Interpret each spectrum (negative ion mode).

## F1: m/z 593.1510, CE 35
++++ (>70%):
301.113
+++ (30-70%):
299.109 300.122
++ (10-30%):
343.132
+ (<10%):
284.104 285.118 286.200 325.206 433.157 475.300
Ion formula C27H29O15-; adduct and structure open. Eluted at 2839 s.

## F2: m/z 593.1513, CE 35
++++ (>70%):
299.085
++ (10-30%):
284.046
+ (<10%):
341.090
Tentative composition C27H29O15-. A better scan would help confirm this. Eluted at 2841 s.

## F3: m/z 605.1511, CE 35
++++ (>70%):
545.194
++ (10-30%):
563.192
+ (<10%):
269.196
Ion formula C28H29O15-; adduct and structure open. A better scan would help confirm this. Much of the strong signal is not assigned to this ion. Eluted at 2841 s.

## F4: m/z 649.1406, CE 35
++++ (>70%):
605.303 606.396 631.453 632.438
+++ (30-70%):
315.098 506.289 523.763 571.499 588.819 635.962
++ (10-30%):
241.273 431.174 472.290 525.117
Tentative composition C29H29O17-. A better scan would help confirm this. Much of the strong signal is not assigned to this ion. Eluted at 2843 s.

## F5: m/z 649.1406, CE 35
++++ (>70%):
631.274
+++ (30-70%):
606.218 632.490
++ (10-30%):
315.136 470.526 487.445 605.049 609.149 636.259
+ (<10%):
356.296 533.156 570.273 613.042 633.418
Tentative composition C29H29O17-. A better scan would help confirm this. Much of the strong signal is not assigned to this ion. Eluted at 2845 s.

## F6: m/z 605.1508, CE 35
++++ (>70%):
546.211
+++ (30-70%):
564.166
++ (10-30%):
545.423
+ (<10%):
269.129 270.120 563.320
Ion formula C28H29O15-; adduct and structure open. A better scan would help confirm this. Much of the strong signal is not assigned to this ion. Eluted at 2845 s.

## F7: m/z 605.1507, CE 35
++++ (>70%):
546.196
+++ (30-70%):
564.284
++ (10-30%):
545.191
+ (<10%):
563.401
Ion formula C28H29O15-; adduct and structure open. A better scan would help confirm this. Much of the strong signal is not assigned to this ion. Eluted at 2847 s.

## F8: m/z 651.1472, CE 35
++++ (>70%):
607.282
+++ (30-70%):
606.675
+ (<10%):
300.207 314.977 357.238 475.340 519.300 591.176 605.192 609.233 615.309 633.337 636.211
Tentative composition C29H29O17-. The selected precursor is its M+2 isotope peak. Eluted at 2848 s.

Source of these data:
Listed for the study as a whole: Petroselinum crispum, blank sample
Mass spectrometer: LTQ-FT (Thermo Fisher Scientific)
This injection: organism: Petroselinum crispum; cultivar: Paramount; tissue: shoot; treatment: greenhouse grown, 34S labeled
Data set: LC-MS analysis of parsley
